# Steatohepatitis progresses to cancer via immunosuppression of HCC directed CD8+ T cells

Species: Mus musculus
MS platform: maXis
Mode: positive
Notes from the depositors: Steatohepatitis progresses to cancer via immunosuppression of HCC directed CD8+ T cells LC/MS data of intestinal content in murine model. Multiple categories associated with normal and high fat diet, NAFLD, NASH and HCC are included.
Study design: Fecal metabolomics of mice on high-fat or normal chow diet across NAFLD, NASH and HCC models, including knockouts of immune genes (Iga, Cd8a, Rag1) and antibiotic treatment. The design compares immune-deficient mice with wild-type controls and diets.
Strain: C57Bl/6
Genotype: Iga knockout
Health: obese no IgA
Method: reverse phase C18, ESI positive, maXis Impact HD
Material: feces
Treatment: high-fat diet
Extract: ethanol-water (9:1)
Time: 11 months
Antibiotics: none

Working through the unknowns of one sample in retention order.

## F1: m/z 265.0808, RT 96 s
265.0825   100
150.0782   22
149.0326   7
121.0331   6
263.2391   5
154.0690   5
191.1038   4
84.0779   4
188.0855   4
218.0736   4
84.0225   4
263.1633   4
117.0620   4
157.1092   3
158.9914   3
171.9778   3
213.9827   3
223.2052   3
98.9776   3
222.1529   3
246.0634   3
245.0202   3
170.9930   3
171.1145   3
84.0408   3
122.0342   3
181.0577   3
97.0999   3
Composition C10H14N2NaO5+; not identified further. Another ion of the same compound would help confirm this.

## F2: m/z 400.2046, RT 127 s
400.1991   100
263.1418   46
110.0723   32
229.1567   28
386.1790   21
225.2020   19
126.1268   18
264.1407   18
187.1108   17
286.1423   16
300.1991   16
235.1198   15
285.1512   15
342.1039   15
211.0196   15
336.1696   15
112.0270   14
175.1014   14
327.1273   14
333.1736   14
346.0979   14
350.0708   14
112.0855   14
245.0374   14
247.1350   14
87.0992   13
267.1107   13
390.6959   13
Small ions: 126.1268 C8H16N+.

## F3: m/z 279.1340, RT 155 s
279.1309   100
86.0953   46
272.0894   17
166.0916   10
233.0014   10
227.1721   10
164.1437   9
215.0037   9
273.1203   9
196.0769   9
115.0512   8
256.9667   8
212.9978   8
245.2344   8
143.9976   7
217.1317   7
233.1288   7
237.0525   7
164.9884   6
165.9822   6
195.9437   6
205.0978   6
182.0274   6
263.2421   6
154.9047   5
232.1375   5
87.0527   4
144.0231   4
Tentative composition C12H20N2NaO4+. Another ion of the same compound would help confirm this.

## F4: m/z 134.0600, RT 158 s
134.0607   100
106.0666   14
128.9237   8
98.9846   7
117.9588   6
Ion C8H8NO+, likely [M+H]+ of C8H7NO; structure open.

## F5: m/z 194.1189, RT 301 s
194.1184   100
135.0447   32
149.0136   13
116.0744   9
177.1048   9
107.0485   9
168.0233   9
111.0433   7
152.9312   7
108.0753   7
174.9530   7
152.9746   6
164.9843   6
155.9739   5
Composition C11H16NO2+; not identified further. A better scan would help confirm this.

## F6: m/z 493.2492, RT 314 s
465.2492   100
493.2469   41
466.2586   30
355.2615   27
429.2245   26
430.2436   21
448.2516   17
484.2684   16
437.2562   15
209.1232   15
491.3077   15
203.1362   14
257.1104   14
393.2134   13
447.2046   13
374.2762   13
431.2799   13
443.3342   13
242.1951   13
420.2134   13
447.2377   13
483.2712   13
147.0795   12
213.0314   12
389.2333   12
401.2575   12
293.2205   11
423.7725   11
Neutral losses: C2H6O to 447.2046.

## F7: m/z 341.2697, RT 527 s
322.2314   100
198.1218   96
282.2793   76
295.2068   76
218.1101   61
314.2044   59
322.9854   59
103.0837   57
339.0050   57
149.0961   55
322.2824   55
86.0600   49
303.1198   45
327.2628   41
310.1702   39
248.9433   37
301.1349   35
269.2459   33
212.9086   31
Tentative composition C20H37O4+. A better scan would help confirm this. Much of the strong signal is not assigned to this ion.

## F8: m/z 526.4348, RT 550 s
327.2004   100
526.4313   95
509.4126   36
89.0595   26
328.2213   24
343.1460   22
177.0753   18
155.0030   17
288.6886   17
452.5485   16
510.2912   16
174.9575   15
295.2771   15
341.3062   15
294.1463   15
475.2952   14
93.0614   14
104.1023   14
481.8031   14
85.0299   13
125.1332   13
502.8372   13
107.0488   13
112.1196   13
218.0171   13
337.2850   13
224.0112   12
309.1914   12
Tentative composition C27H60NO8+. This spectrum alone may not be enough to confirm it. Much of the strong signal is not assigned to this ion.

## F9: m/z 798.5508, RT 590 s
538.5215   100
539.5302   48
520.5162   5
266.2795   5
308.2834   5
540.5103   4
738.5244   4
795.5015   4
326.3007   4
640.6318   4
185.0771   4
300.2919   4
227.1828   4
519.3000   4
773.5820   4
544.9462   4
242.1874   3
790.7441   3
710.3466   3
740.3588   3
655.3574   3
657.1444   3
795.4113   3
Likely the lipid PI-Cer 34:0;O3 (C40H80NO12P, [M+H]+). (p = 0.75)

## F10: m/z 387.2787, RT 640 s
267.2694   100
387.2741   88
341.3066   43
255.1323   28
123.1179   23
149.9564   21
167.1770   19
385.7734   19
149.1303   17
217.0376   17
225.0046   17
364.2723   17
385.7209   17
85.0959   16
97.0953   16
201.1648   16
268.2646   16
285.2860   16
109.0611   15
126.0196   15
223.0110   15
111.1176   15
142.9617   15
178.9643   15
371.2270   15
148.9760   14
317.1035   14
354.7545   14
Small ions: 123.1179 C9H15+, 111.1176 C8H15+.

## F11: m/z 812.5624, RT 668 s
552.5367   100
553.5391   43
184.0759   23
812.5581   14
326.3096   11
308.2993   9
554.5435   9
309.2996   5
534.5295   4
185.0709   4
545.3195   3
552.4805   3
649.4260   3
Ion C41H83NO12P+, likely [M+H]+ of C41H82NO12P; structure open. (p = 0.81)

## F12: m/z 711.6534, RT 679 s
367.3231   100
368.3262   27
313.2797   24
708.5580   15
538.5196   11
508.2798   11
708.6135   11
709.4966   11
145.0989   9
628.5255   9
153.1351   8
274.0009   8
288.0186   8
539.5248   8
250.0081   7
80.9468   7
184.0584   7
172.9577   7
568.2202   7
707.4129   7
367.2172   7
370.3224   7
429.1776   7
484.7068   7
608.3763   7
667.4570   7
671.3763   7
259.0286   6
Tentative composition C42H88NaO6+. A better scan would help confirm this.

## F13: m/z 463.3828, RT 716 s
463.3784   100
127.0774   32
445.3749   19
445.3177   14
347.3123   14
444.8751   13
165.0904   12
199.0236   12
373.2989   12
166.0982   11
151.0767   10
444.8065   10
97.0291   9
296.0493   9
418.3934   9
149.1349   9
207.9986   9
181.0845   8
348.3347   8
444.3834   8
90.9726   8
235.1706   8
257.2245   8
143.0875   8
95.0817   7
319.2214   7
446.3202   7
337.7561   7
Tentative composition C29H51O4+. A better scan would help confirm this.

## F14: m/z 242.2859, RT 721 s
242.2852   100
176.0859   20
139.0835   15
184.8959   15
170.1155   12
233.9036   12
Tentative composition C16H36N+.

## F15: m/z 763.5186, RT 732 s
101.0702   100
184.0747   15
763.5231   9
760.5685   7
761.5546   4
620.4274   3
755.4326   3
Tentative composition C42H77NaO8P+. Another ion of the same compound would help confirm this. Much of the strong signal is not assigned to this ion.
